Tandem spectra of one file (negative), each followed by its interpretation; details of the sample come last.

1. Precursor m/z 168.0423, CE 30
78.958=100 = O3P-
168.042=8 = C4H11NO4P- (precursor)
Annotation: Likely formula C4H12NO4P ([M-H]-, ion C4H11NO4P-). A better scan would help confirm this. Elutes at 9.3 min.
Possible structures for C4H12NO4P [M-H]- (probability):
- 0.10 Demanyl phosphate, CN(C)CCOP(=O)(O)O
- 0.05 3-aminobutan-2-yl dihydrogen phosphate, CC(N)C(C)OP(=O)(O)O
- 0.85 something else

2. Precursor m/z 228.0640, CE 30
78.958=75 = O3P- metaphosphate
122.984=5 = C2H4O4P-
168.042=100 = C4H11NO4P-
Annotation: [M+HCOO]- of C5H14NO4P, probably Phosphocholine, C[N+](C)(C)CCOP(=O)([O-])O. Elutes at 9.3 min.
Possible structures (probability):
- 0.88 Phosphocholine, C[N+](C)(C)CCOP(=O)([O-])O as [M+HCOO]-
- 0.03 Demanyl phosphate, CN(C)CCOP(=O)(O)O as [M+CH3COO]-
- 0.09 something else

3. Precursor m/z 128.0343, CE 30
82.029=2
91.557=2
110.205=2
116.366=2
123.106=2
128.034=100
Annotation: Ion formula probably C5H6NO3-. A better scan would help confirm this. Elutes at 9.3 min.

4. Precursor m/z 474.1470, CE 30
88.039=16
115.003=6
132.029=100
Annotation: Fragments with one fitting formula: 115.003 C4H3O4-, 88.039 C3H6NO2-. Elutes at 9.4 min.

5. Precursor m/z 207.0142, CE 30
55.018=17 = C3H3O-
59.013=92 = C2H3O2-
71.013=2
73.028=2
75.007=36 = C2H3O3-
85.028=14 = C4H5O2-
87.008=8 = C3H3O3-
89.023=3
99.008=5 = C4H3O3-
117.018=14 = C4H5O4-
129.018=56 = C5H5O4-
135.029=100 = C4H7O5-
147.029=32
165.040=7
Annotation: Likely formula C6H8O8 ([M-H]-, ion C6H7O8-). The spectrum may be mixed. Elutes at 9.2 min.
Possible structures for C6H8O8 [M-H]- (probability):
- 0.29 3,4-dihydroxy-2-oxalooxybutanoic acid, O=C(O)C(=O)OC(C(=O)O)C(O)CO
- 0.71 something else

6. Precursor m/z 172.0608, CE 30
128.071=88 = C6H10NO2-
172.061=100 = C7H10NO4- (precursor)
Annotation: Likely formula C7H11NO4 ([M-H]-, ion C7H10NO4-). A better scan would help confirm this. Elutes at 9.2 min.

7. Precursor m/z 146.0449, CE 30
50.471=10
73.623=9
77.121=10
87.477=9
102.055=100 = C4H8NO2-
128.034=36 = C5H6NO3-
146.045=17 = C5H8NO4- (precursor)
Annotation: glutamic acid, NC(CCC(=O)O)C(=O)O; C5H9NO4, [M-H]-. No standard was run. Class: Carboxylic acids and derivatives. Elutes at 9.3 min.
Possible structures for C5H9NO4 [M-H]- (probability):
- 0.96 glutamic acid, NC(CCC(=O)O)C(=O)O
- 0.04 something else

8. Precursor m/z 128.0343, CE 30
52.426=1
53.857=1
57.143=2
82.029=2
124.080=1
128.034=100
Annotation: Ion formula probably C5H6NO3-. A better scan would help confirm this. Elutes at 9.3 min.

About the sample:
Species: Arabidopsis thaliana
Mass spectrometer: Thermo Q Exactive HF hybrid Orbitrap
Method: HILIC amide, negative mode
Material: plant tissue
Title: Arabidopsis Nit1 knockout metabolomics
